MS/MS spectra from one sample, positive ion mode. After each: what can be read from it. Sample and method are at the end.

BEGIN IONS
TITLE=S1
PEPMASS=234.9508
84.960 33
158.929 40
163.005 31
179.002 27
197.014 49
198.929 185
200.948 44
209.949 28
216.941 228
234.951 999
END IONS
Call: Reads as inorganic or metal-containing ion. It comes off at 0.1 min.

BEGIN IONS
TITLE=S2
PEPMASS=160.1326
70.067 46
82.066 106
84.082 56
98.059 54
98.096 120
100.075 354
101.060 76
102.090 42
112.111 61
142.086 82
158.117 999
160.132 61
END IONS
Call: The ion is C8H18NO2+. It comes off at 0.4 min.

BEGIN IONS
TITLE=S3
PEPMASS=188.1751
60.083 52
72.082 92
76.074 54
84.081 999 C5H10N+ loss of C4H12N2O
85.083 64
100.074 124 C5H10NO+ (piece *CCCNC(C)=O)
101.020 149
102.020 66
119.028 228
120.029 58
129.016 44
130.088 147
137.040 220
138.043 74
144.138 126 C8H18NO+ loss of CH4N2
147.022 73
171.148 84 C9H19N2O+ loss of NH3
END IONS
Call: [M+H]+ of C9H21N3O, probably N1-Acetylspermidine, CC(=O)NCCCNCCCCN. Likely class: Carboximidic acids and derivatives. This scan alone may not settle the call. It comes off at 0.2 min.
Ranked candidates for C9H21N3O [M+H]+: N1-Acetylspermidine, CC(=O)NCCCNCCCCN, p=0.83 | other, p=0.17

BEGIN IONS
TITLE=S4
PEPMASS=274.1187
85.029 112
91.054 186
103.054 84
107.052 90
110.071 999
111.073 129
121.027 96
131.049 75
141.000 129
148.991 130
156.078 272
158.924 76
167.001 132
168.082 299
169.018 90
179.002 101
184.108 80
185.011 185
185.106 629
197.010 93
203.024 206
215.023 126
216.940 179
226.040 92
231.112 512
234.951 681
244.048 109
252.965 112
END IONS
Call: Tentatively O=C(Cc1ccccc1)NC(Cc1cnc[nH]1)C(=O)O (C14H15N3O3, [M+H]+). It comes off at 0.8 min.

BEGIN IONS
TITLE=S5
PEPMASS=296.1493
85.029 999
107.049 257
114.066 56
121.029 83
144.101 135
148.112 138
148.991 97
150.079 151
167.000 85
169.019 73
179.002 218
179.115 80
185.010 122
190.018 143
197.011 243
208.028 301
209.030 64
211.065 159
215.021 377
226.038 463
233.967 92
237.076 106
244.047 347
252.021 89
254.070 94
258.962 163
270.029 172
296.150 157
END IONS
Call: C15H22NO5+; most likely C15H21NO5 as [M+H]+. No structure assigned. Some main peaks are unassigned, so the spectrum may be mixed. It comes off at 0.7 min.

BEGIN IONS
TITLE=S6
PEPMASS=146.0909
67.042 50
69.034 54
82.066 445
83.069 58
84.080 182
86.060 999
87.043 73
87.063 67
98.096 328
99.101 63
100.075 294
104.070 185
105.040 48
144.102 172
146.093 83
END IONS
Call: C5H12N3O2+; most likely C5H11N3O2 as [M+H]+. No structure assigned. It comes off at 0.4 min.

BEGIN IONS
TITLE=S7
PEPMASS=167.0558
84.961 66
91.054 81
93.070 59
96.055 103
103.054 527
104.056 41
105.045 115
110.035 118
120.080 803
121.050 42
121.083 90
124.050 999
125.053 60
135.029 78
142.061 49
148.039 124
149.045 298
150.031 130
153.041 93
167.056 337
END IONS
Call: C6H7N4O2+; most likely C6H6N4O2 as [M+H]+. No structure assigned. It comes off at 0.4 min.

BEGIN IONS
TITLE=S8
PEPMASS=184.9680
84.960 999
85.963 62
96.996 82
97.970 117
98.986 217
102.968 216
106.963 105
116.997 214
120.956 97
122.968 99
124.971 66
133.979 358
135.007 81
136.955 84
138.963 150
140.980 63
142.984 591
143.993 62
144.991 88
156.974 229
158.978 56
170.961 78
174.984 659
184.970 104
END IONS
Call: Reads as inorganic or metal-containing ion. It comes off at 0.2 min.

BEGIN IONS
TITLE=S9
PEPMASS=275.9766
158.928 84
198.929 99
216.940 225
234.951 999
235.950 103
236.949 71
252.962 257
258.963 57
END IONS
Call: Reads as inorganic or metal-containing ion. It comes off at 0.2 min.

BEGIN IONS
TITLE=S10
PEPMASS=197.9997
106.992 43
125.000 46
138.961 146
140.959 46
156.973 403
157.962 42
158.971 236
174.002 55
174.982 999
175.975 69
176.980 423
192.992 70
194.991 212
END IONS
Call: Reads as inorganic or metal-containing ion. It comes off at 0.2 min.

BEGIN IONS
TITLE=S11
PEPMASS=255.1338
82.065 42 C5H8N+ loss of C7H11NO4
84.081 131 C5H10N+ loss of C7H9NO4
96.080 58 C6H10N+ loss of C6H9NO4
120.079 75
121.028 894 C7H5O2+ loss of C5H14N2O2
122.032 87
130.051 48
132.080 68 C9H10N+ loss of C3H9NO4
133.088 101 C9H11N+•
134.096 143 C9H12N+ loss of C3H7NO4
146.096 74 C10H12N+ loss of C2H7NO4
148.112 999 C10H14N+ loss of C2H5NO4
149.114 115
150.091 42 C9H12NO+ loss of C3H7NO3
158.096 83 C11H12N+ loss of CH7NO4
163.123 86 C10H15N2+ loss of C2H4O4
175.123 282 C11H15N2+ loss of CH4O4
176.104 81
176.125 49
192.103 57
216.943 49
234.951 135
END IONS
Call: C12H19N2O4+; most likely C12H18N2O4 as [M+H]+. No structure assigned. It comes off at 0.8 min.
Ranked candidates for C12H18N2O4 [M+H]+: pyrraline, NC(CCCCn1c(C=O)ccc1CO)C(=O)O, p=0.30 | other, p=0.70

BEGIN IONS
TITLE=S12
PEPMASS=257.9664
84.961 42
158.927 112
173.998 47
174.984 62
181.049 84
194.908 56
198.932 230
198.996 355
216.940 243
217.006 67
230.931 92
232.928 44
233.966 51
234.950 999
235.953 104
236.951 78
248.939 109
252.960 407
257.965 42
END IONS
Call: Reads as inorganic or metal-containing ion. It comes off at 0.1 min.

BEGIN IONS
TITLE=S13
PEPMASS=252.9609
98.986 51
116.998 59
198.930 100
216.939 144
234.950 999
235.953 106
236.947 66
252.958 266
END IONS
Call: Reads as inorganic or metal-containing ion. It comes off at 0.1 min.

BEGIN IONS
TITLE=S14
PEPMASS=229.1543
70.066 182
96.081 65 C6H10N+ loss of C5H11NO3
114.055 101 C5H8NO2+ loss of C6H13NO
124.075 50 C7H10NO+ loss of C4H11NO2
142.086 999 C7H12NO2+ loss of C4H9NO
143.089 61
229.154 819 C11H21N2O3+ precursor
END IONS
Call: Tentatively Tmap, CC(C(=O)N1CCCC1C(=O)[O-])[N+](C)(C)C (C11H21N2O3, [M]+). It comes off at 0.4 min.
Ranked candidates: Tmap, CC(C(=O)N1CCCC1C(=O)[O-])[N+](C)(C)C as [M]+, p=0.69 | C[N+](C)(C)CCC(=O)N1CCCC1C(=O)O as [M]+ (in silico), p=0.03 | other, p=0.28

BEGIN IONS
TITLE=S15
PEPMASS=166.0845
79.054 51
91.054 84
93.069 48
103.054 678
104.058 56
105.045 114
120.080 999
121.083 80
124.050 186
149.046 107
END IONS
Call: Low-mass fragments fit 124.050 C5H6N3O+, 120.080 C8H10N+, 105.045 C6H5N2+, 103.054 C8H7+, 91.054 C7H7+, 79.054 C6H7+. Often a marker: 120.080 (phenylalanine immonium); isomers are possible. It comes off at 0.5 min.

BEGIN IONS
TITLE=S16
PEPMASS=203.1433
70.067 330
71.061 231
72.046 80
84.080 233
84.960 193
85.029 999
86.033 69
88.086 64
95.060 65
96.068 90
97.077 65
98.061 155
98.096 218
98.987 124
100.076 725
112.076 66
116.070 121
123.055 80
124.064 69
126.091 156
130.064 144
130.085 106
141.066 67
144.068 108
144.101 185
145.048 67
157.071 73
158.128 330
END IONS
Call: Not annotated. It comes off at 0.4 min.

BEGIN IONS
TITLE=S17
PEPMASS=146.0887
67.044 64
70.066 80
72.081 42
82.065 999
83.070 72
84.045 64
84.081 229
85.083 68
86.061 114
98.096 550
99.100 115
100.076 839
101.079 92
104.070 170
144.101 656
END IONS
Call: Low-mass fragments fit 98.096 C6H12N+, 84.081 C5H10N+. Often a marker: 84.081 (lysine or pipecolate immonium); isomers are possible. It comes off at 0.3 min.

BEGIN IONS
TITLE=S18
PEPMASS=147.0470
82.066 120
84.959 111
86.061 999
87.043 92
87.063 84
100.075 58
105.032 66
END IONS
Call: Low-mass fragments fit 87.043 C4H7O2+. It comes off at 0.4 min.

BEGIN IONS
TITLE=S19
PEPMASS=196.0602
92.050 114 C6H6N+ loss of C3H4O4
111.043 74 C6H7O2+ loss of C3H3NO2
120.044 371 C7H6NO+ loss of C2H4O3
121.029 999 C7H5O2+ loss of C2H5NO2
122.031 52
END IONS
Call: C9H10NO4+; most likely C9H9NO4 as [M+H]+. No structure assigned. This scan alone may not settle the call. It comes off at 0.8 min.
Ranked candidates for C9H9NO4 [M+H]+: 4-Hydroxyhippuric acid, O=C(O)CNC(=O)c1ccc(O)cc1, p=0.09 | salamidacetic acid, NC(=O)c1ccccc1OCC(=O)O, p=0.08 | m-Hydroxyhippuric acid, O=C(O)CNC(=O)c1cccc(O)c1, p=0.05 | other, p=0.78

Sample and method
Organism: Homo sapiens
Mass spectrometer: impact
Clinical group: type 1 diabetes
Method: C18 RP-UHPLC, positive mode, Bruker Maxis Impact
Material: Urine
Data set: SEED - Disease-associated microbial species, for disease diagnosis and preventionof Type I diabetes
